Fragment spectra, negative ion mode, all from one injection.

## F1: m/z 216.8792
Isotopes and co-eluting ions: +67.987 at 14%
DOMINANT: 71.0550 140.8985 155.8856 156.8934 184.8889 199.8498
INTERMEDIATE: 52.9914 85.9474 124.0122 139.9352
Likely inorganic or metal-containing ion. Confidence 0.80. Elutes at 20.6 min. Energy setting: 21.5.

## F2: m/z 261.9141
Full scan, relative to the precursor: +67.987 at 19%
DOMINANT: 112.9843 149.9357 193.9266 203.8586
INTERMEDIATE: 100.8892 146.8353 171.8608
Likely inorganic or metal-containing ion. Confidence 0.80. Elutes at 20.6 min. Energy setting: 21.5.

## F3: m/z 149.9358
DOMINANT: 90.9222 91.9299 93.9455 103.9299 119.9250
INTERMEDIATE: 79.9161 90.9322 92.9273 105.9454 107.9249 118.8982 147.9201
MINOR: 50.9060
Likely inorganic or metal-containing ion. Confidence 0.80. Elutes at 20.6 min. Energy setting: 21.5.

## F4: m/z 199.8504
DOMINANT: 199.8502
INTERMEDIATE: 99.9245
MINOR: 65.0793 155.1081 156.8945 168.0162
Likely inorganic or metal-containing ion. This scan alone may not settle the call. Confidence 0.78. Elutes at 20.6 min. Energy setting: 21.5.

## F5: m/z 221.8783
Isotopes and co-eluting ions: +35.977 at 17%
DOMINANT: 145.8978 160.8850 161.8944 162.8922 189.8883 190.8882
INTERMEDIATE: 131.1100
Likely inorganic or metal-containing ion. Confidence 0.80. Elutes at 20.6 min. Energy setting: 21.5.

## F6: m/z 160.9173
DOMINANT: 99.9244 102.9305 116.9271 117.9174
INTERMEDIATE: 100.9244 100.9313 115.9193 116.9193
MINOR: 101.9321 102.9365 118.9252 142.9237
Likely inorganic or metal-containing ion. Confidence 0.80. The spectrum may be mixed. Elutes at 20.6 min. Energy setting: 21.5.

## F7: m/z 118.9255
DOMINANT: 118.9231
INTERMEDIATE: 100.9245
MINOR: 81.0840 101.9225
Likely inorganic or metal-containing ion. This scan alone may not settle the call. Confidence 0.78. The spectrum may be mixed. Elutes at 20.6 min. Energy setting: 21.5.

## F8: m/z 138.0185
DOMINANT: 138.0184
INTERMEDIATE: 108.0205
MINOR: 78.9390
Likely inorganic or metal-containing ion. This scan alone may not settle the call. Confidence 0.78. Elutes at 20.6 min. Energy setting: 21.5.

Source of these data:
Source: Solanum lycopersicum
MS platform: Thermo Q Exactive Plus Orbitrap
Preparation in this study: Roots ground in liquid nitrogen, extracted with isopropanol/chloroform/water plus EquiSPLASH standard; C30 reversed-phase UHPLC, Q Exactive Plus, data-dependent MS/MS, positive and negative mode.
Treatment: control (no waterlogging)
Material: roots
Method: C30 reversed phase, negative mode
Extract: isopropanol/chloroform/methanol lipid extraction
Strain: Moneymaker
Project: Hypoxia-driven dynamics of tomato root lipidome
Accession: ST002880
